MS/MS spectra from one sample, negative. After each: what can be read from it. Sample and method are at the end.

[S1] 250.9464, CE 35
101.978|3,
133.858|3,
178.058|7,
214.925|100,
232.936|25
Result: Reads as inorganic or metal-containing ion. A better scan would help confirm this. Observed at 13.8 min.

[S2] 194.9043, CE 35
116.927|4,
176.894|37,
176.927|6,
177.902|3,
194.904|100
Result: Reads as inorganic or metal-containing ion. Observed at 13.2 min.

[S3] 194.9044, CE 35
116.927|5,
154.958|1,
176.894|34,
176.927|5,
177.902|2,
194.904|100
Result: Reads as inorganic or metal-containing ion. Observed at 12.8 min.

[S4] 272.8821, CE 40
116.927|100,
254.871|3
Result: Reads as inorganic or metal-containing ion. A better scan would help confirm this. Observed at 12.5 min.

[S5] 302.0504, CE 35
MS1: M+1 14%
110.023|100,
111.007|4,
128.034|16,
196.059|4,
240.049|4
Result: The ion is C11H12NO9-. This ion alone may not settle the call. Observed at 12.7 min.

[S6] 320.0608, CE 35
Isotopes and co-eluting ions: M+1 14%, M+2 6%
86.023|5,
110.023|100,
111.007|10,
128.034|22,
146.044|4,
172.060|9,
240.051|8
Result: Tentative composition C11H14NO10-. This ion alone may not settle the call. Observed at 12.7 min.

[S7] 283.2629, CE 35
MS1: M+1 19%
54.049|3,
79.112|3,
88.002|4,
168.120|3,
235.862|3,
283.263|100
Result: The ion is C18H35O2-. Observed at 13.7 min.

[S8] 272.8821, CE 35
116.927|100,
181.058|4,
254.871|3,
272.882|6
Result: Reads as inorganic or metal-containing ion. A better scan would help confirm this. Observed at 12.9 min.

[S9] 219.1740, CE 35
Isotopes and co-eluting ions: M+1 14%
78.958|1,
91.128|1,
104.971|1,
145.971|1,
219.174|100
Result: Tentative composition C15H23O-. Observed at 13.2 min.

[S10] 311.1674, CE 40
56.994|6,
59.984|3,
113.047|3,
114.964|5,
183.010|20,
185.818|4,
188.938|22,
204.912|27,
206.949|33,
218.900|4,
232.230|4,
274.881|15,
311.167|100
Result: C17H27O3S-; most likely C17H28O3S as [M-H]-. No structure assigned. The spectrum may be mixed. Observed at 12.6 min.

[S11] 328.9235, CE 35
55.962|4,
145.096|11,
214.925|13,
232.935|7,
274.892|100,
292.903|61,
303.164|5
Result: Reads as inorganic or metal-containing ion. Observed at 13.3 min.

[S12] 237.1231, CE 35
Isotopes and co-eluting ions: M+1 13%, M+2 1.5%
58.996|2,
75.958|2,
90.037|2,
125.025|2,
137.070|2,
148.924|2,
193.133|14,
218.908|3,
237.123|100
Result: Tentative composition C12H17N2O3-. A better scan would help confirm this. Observed at 13.5 min.

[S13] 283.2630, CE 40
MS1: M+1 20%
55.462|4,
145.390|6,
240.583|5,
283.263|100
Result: The ion is C18H35O2-. A better scan would help confirm this. Observed at 13.1 min.

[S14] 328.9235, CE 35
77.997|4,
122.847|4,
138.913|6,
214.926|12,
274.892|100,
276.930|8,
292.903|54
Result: Reads as inorganic or metal-containing ion. Observed at 13.8 min.

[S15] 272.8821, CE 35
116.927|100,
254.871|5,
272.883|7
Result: Reads as inorganic or metal-containing ion. Observed at 13.3 min.

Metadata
Source: Mus musculus
Instrument: Thermo Q Exactive Orbitrap
Genotype: Akita (diabetic dam)
Material: placenta
Method: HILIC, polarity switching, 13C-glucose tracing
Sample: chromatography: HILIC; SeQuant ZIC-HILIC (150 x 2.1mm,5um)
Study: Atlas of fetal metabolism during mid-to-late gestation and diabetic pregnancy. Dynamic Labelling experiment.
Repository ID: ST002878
